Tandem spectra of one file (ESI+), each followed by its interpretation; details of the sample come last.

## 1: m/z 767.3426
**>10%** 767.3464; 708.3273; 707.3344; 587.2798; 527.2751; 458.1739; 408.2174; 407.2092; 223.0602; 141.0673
Best ion formula, uncertain: C36H56NaO16+. This scan alone may not settle the call. Retention time: 346 s.

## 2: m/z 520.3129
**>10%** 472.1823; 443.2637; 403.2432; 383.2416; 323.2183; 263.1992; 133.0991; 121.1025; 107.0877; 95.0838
Ion formula C25H46NO10+; adduct and structure open. This scan alone may not settle the call. Retention time: 349 s.

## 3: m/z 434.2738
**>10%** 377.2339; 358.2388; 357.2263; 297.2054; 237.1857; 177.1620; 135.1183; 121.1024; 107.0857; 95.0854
Likely formula C21H36O8 ([M+NH4]+, ion C21H40NO8+). Class: Carboxylic acids and derivatives. Retention time: 342 s.
Chance of each structure for C21H36O8 [M+NH4]+: [7-acetyloxy-4,4-bis(3-acetyloxypropyl)heptyl] acetate, CC(=O)OCCCC(CCCOC(C)=O)(CCCOC(C)=O)CCCOC(C)=O 7%; [(2S,3S,4R)-2,3,4-triacetyloxytridecyl] acetate, CCCCCCCCCC(OC(C)=O)C(OC(C)=O)C(COC(C)=O)OC(C)=O 5%; not listed 88%
Assigned peaks: 357.2263 C19H33O6+; 297.2054 C17H29O4+; 237.1857 C15H25O2+; 107.0857 C8H11+; 95.0854 C7H11+

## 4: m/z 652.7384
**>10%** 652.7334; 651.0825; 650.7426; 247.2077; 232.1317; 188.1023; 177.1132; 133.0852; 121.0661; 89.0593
Small ions: 89.0593 C4H9O2+. Often a marker: 89.0593 (polyethylene glycol unit); isomers are possible. No formula scored well. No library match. Retention time: 368 s.

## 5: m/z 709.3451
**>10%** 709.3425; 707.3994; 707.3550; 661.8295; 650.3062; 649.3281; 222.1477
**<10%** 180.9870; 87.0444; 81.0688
Best ion formula, uncertain: C34H54NaO14+. This scan alone may not settle the call. Retention time: 359 s.

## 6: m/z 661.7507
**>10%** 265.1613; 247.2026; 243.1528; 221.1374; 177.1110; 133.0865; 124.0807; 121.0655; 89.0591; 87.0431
Small ions: 121.0655 C8H9O+, 89.0591 C4H9O2+, 87.0431 C4H7O2+. Often a marker: 89.0591 (polyethylene glycol unit); isomers are possible. No formula scored well. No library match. Retention time: 367 s.

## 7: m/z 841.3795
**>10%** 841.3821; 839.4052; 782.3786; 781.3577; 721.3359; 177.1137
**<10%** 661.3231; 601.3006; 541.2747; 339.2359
Best ion formula, uncertain: C39H62NaO18+. This ion alone may not settle the call. Retention time: 359 s.

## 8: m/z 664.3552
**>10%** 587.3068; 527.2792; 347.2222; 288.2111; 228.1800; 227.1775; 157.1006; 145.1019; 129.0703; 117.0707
Best ion formula, uncertain: C31H54NO14+. This ion alone may not settle the call. Retention time: 345 s.

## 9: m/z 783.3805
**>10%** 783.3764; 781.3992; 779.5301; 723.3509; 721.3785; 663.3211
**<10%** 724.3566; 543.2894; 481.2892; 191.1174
No formula scored well. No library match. Retention time: 362 s.

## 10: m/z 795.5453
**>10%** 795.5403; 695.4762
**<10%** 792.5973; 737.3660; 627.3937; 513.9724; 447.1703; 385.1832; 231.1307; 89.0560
Best ion formula, uncertain: C39H80NaO14+. This ion alone may not settle the call. Retention time: 346 s.

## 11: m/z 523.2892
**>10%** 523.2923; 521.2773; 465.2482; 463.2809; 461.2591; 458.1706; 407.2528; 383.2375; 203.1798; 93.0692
Small ions: 93.0692 C7H9+. No formula scored well. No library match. Retention time: 347 s.

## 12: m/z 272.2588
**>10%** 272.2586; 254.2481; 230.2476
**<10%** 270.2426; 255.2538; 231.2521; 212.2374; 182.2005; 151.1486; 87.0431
Tentatively N-dodecyl-N-(2-hydroxyethyl)acetamide, CCCCCCCCCCCCN(CCO)C(C)=O or a related isomer (C16H33NO2, [M+H]+). Class: Carboxylic acids and derivatives. Retention time: 360 s.
Chance of each structure for C16H33NO2 [M+H]+: N-dodecyl-N-(2-hydroxyethyl)acetamide, CCCCCCCCCCCCN(CCO)C(C)=O 69%; not listed 31%
Assigned peaks: 272.2586 C16H34NO2+ (precursor); 254.2481 C16H32NO+; 230.2476 C14H32NO+; 212.2374 C14H30N+; 87.0431 C4H7O2+

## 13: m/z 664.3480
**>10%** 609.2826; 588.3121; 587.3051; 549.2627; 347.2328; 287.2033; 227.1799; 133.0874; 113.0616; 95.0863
Small ions: 95.0863 C7H11+. No formula scored well. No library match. Retention time: 344 s.

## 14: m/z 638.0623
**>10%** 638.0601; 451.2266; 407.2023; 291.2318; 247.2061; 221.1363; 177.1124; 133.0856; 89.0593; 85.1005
Small ions: 89.0593 C4H9O2+, 85.1005 C6H13+. Often a marker: 89.0593 (polyethylene glycol unit); isomers are possible. No formula scored well. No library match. Retention time: 367 s.

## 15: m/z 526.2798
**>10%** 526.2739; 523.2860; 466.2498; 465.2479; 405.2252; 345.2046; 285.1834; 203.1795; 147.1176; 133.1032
No formula scored well. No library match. Retention time: 350 s.

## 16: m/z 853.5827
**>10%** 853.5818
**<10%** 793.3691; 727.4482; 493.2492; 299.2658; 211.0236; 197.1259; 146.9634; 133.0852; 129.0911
Best ion formula, uncertain: C42H86NaO15+. This ion alone may not settle the call. Retention time: 362 s.

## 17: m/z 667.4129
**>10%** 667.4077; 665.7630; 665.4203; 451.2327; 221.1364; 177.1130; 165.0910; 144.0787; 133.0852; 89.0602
Small ions: 89.0602 C4H9O2+. Often a marker: 89.0602 (polyethylene glycol unit); isomers are possible. No formula scored well. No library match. Retention time: 367 s.

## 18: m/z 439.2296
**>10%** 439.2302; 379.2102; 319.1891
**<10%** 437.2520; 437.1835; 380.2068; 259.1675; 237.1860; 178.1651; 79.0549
Best ion formula, uncertain: C21H36NaO8+. Retention time: 343 s.
Assigned peaks: 439.2302 C21H36NaO8+ (precursor); 259.1675 C15H24NaO2+; 79.0549 C6H7+

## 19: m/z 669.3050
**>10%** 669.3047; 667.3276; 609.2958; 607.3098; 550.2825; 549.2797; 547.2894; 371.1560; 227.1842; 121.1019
Best ion formula, uncertain: C31H50NaO14+. This scan alone may not settle the call. Retention time: 336 s.

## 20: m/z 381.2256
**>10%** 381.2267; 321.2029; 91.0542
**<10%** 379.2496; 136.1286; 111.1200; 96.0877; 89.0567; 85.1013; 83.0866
Best ion formula, uncertain: C19H34NaO6+. This scan alone may not settle the call. Retention time: 363 s.

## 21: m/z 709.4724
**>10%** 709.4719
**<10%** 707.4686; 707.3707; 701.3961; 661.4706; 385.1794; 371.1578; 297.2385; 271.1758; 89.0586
Best ion formula, uncertain: C34H70NaO13+. This ion alone may not settle the call. Retention time: 351 s.

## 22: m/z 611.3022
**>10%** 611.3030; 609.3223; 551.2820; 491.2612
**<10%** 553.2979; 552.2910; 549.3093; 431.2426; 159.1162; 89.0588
Best ion formula, uncertain: C29H48NaO12+. This scan alone may not settle the call. Retention time: 357 s.
Assigned peaks: 611.3030 C29H48NaO12+ (precursor); 551.2820 C27H44NaO10+; 159.1162 C12H15+; 89.0588 C4H9O2+

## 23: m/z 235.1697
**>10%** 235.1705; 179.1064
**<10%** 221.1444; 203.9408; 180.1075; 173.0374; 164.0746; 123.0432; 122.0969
Likely formula C15H22O2 ([M+H]+, ion C15H23O2+). This scan alone may not settle the call. Retention time: 352 s.
Assigned peaks: 235.1705 C15H23O2+ (precursor); 179.1064 C11H15O2+; 123.0432 C7H7O2+

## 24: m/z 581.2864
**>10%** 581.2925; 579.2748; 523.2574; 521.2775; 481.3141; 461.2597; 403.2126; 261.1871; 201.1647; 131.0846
Small ions: 131.0846 C10H11+. No formula scored well. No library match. Retention time: 338 s.

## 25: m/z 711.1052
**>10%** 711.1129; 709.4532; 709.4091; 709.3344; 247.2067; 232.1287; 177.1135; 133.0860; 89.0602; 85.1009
Small ions: 89.0602 C4H9O2+, 85.1009 C6H13+. Often a marker: 89.0602 (polyethylene glycol unit); isomers are possible. No formula scored well. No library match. Retention time: 366 s.

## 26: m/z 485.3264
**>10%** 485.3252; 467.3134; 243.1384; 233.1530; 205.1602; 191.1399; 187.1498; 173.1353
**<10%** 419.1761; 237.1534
Ion formula C30H45O5+; adduct and structure open. Retention time: 338 s.

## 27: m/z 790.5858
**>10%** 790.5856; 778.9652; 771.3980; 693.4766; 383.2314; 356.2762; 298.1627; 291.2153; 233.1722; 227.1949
Best ion formula, uncertain: C39H84NO14+. This ion alone may not settle the call. Retention time: 348 s.

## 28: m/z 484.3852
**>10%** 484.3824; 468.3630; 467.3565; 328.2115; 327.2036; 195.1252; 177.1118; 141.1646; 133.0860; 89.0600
Likely formula C24H50O8 ([M+NH4]+, ion C24H54NO8+). This scan alone may not settle the call. Retention time: 353 s.
Chance of each structure for C24H50O8 [M+NH4]+: CCCCCCCCCCOCCOCCOCCOCCOCCOCCOCCO 24%; CCCCCCCCCCC(O)COCCOCCOCCOCCOCCOCCO 4%; not listed 72%
Assigned peaks: 484.3824 C24H54NO8+ (precursor); 467.3565 C24H51O8+; 195.1252 C11H17NO2+•; 89.0600 C4H9O2+

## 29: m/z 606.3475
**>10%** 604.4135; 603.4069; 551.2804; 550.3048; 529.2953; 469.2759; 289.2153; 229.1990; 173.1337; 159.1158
Best ion formula, uncertain: C29H52NO12+. This scan alone may not settle the call. Some main peaks are unassigned, so the spectrum may be mixed. Retention time: 357 s.

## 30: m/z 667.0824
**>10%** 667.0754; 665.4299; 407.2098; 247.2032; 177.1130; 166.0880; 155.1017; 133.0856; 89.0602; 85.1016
Small ions: 89.0602 C4H9O2+, 85.1016 C6H13+. Often a marker: 89.0602 (polyethylene glycol unit); isomers are possible. No formula scored well. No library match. Retention time: 366 s.

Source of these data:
Organism: Homo sapiens
Mass spectrometer: maXis impact HD
Preparation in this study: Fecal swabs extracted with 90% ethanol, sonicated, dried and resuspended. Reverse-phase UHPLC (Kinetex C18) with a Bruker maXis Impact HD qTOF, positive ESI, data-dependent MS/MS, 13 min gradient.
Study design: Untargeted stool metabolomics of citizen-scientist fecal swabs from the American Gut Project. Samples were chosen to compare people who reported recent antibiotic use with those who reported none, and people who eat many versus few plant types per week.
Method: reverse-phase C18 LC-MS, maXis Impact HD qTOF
Material: stool (fecal swab)
Extract: 90% ethanol-water
Project: American Gut Phase 1 - Metabolomics
Tags: human, stool, fecal, metabolome
